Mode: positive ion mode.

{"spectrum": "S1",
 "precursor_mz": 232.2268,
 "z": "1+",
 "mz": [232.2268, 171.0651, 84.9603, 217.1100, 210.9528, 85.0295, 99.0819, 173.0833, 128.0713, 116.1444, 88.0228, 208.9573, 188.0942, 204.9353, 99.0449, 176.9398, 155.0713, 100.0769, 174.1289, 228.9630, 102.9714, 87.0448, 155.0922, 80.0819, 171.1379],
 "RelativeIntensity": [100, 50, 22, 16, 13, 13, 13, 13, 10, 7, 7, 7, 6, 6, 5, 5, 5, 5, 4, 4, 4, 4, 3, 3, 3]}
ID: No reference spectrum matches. No formula scored well. Small ions: 116.1444 C7H18N+. It comes off at 2.2 min.

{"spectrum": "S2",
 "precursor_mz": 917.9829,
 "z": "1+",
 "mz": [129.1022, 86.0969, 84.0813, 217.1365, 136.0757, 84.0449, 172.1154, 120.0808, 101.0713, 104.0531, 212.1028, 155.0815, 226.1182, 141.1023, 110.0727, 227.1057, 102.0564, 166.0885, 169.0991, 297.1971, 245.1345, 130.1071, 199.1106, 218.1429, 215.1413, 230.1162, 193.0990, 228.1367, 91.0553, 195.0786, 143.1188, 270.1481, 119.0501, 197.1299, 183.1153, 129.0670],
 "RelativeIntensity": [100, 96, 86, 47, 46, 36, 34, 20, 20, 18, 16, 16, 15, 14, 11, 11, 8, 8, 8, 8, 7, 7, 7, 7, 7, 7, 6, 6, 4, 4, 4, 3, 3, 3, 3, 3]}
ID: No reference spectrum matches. No formula scored well. Small ions: 120.0808 C8H10N+, 102.0564 C4H8NO2+, 101.0713 C4H9N2O+, 86.0969 C5H12N+, 84.0813 C5H10N+, 84.0449 C4H6NO+. It comes off at 4.5 min.

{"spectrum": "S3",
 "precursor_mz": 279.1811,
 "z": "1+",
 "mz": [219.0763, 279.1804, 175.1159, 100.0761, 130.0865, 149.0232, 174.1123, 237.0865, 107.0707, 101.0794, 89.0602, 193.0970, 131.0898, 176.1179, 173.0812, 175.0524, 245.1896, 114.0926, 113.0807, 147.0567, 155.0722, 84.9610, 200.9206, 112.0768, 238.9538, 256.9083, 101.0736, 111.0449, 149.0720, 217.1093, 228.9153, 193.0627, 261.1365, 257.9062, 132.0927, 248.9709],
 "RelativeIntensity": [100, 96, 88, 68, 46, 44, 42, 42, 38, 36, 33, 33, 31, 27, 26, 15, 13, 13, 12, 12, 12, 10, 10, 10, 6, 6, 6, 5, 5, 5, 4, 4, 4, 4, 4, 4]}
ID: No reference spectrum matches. No formula scored well. Small ions: 114.0926 C6H12NO+, 112.0768 C6H10NO+, 107.0707 C4H11O3+, 89.0602 C4H9O2+. It comes off at 0.4 min.

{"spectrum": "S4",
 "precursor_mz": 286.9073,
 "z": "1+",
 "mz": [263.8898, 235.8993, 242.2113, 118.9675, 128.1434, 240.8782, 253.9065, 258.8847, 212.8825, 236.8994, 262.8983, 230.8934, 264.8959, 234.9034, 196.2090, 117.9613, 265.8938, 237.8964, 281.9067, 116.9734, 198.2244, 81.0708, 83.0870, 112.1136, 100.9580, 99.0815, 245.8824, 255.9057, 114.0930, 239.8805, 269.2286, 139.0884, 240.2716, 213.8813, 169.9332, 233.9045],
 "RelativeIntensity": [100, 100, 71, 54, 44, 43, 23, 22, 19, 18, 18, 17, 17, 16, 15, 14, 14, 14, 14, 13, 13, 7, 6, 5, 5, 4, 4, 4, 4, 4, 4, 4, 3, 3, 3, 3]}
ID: Likely inorganic or metal-containing ion. It comes off at 8.8 min.

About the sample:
Source: Homo sapiens
MS platform: Q Exactive
Study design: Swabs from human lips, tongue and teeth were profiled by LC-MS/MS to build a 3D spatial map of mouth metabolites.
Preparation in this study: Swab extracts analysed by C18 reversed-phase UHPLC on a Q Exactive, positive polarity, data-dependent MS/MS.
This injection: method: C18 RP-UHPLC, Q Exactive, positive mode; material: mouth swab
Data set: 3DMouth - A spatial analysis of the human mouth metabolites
Keywords: Human, Swab, Mouth, Teeth
MassIVE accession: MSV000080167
